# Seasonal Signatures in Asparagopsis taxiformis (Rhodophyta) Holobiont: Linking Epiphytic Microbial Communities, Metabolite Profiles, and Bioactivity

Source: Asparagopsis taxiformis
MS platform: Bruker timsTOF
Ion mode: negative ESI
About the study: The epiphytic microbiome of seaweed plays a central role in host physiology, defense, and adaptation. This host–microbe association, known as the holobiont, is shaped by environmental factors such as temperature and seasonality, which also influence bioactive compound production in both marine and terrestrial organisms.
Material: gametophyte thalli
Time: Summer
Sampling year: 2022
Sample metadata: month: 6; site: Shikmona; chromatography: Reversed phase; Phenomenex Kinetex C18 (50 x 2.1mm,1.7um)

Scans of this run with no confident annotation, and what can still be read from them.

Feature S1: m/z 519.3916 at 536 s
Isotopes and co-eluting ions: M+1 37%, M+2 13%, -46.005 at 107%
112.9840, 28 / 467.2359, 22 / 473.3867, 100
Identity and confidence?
Best ion formula, uncertain: C28H55O8-.
Assigned peaks: 473.3867: C27H53O6- loss of CH2O2

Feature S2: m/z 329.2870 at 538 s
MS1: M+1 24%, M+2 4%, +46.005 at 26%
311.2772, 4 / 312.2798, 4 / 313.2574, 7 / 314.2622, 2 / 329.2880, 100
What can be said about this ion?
Best ion formula, uncertain: C20H41OS-. This scan alone may not settle the call.
Assigned peaks: 311.2772: C20H39S- loss of H2O; 313.2574: C19H37OS- loss of CH4; 329.2880: C20H41OS- (precursor)

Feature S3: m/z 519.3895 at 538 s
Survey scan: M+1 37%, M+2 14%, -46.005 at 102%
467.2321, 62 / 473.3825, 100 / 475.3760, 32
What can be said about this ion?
Best ion formula, uncertain: C28H55O8-. This scan alone may not settle the call.

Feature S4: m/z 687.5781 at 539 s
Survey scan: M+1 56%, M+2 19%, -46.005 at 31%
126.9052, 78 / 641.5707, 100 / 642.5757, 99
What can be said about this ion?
Best ion formula, uncertain: C40H79O8-. This scan alone may not settle the call.

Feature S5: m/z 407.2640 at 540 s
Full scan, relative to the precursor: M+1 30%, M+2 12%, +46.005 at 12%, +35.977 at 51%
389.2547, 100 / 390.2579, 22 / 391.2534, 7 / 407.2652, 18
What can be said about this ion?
Best ion formula, uncertain: C20H39O8-. This scan alone may not settle the call.
Assigned peaks: 389.2547: C20H37O7- loss of H2O; 407.2652: C20H39O8- (precursor)

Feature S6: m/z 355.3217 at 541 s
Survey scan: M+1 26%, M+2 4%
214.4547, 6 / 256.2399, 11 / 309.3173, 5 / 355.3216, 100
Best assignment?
Composition C22H43O3-; not identified further. Likely class: Fatty Acyls. This scan alone may not settle the call.
Assigned peaks: 309.3173: C21H41O- loss of CH2O2; 355.3216: C22H43O3- (precursor)

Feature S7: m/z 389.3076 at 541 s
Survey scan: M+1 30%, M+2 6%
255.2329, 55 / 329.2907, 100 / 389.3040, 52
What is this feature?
Composition C25H41O3-; not identified further. This scan alone may not settle the call.

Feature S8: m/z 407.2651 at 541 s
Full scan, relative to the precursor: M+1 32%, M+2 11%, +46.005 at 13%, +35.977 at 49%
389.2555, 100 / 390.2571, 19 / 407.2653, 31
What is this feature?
Composition C20H39O8-; not identified further. This scan alone may not settle the call.
Assigned peaks: 389.2555: C20H37O7- loss of H2O; 407.2653: C20H39O8- (precursor)

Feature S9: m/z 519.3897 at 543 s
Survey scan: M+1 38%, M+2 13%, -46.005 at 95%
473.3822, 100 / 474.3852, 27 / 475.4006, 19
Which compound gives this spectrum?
Composition C28H55O8-; not identified further. This scan alone may not settle the call.

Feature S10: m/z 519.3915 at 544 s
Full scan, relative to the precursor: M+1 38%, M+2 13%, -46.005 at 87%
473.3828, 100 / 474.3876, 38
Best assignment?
Best ion formula, uncertain: C28H55O8-.

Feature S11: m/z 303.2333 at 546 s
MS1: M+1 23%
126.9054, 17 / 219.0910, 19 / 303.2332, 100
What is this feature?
Best ion formula, uncertain: C20H31O2-. This scan alone may not settle the call.

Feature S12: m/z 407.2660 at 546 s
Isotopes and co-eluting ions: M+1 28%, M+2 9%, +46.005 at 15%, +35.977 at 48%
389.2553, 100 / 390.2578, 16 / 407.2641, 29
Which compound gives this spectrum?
Composition C20H39O8-; not identified further. This scan alone may not settle the call.
Assigned peaks: 389.2553: C20H37O7- loss of H2O; 407.2641: C20H39O8- (precursor)

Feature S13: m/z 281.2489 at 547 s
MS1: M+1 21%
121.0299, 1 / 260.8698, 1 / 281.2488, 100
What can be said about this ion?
Composition C18H33O2-; not identified further. This scan alone may not settle the call.

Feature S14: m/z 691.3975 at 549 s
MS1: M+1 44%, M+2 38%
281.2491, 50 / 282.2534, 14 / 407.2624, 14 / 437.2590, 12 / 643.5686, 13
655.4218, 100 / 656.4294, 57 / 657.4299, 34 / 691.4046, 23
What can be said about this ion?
[M+Cl]- of C39H60O8; best candidate, uncertain: CC(C)(C)c1cc(CCC(=O)OCC(CO)(CO)COC(=O)CCc2cc(C(C)(C)C)c(O)c(C(C)(C)C)c2)cc(C(C)(C)C)c1O. Another ion of the same compound would help confirm this.
Assigned peaks: 281.2491: C18H33O2-; 655.4218: C39H59O8- loss of HCl; 656.4294: C39H60O8-•; 691.4046: C39H60ClO8- (precursor)

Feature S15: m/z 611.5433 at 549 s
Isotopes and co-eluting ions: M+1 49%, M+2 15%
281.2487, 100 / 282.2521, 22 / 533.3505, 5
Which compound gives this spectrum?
Ranked ion formulas (unconfirmed): C41H71O3-, score 0.08. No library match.
